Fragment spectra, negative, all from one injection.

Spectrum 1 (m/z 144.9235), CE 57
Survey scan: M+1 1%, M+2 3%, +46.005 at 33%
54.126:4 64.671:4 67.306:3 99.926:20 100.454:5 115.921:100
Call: Reads as inorganic or metal-containing ion. RT 614 s.

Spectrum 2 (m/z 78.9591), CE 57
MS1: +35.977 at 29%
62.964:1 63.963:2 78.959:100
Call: Reads as inorganic or metal-containing ion. This scan alone may not settle the call. RT 616 s.

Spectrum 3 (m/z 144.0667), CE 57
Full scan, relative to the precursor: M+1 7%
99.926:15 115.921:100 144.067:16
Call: The ion is C6H10NO3-. This scan alone may not settle the call. Some main peaks are unassigned, so the spectrum may be mixed. RT 613 s.

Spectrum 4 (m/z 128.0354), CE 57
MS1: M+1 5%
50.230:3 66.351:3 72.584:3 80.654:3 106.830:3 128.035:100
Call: The ion is C5H6NO3-. This scan alone may not settle the call. RT 618 s.

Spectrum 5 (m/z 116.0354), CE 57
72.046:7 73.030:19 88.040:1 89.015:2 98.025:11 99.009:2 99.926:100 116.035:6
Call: The ion is C4H6NO3-. Some main peaks are unassigned, so the spectrum may be mixed. The spectrum may be mixed. RT 614 s.

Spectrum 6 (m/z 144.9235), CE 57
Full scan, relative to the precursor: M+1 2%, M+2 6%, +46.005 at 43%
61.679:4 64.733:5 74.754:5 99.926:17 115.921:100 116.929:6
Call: Reads as inorganic or metal-containing ion. RT 619 s.

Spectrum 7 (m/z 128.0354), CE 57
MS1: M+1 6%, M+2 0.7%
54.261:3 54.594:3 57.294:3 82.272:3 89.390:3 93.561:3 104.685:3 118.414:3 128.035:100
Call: Best ion formula, uncertain: C5H6NO3-. This scan alone may not settle the call. RT 613 s.

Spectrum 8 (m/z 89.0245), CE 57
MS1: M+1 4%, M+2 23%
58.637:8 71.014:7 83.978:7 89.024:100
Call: Ion C3H5O3-, likely [M-H]- of C3H6O3; structure open. RT 615 s.

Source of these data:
Organism listed for the study: Eggerthella lenta
Acquired on: Thermo Q Exactive HF hybrid Orbitrap
Run details: time point: TP4; material: Bacterial culture supernatant; time: 56; chromatography: HILIC; ACQUITY UPLC BEH Amide (150 x 2.1mm,1.7um); sample: HR_2243_TP4i_3; arg group: HR
Data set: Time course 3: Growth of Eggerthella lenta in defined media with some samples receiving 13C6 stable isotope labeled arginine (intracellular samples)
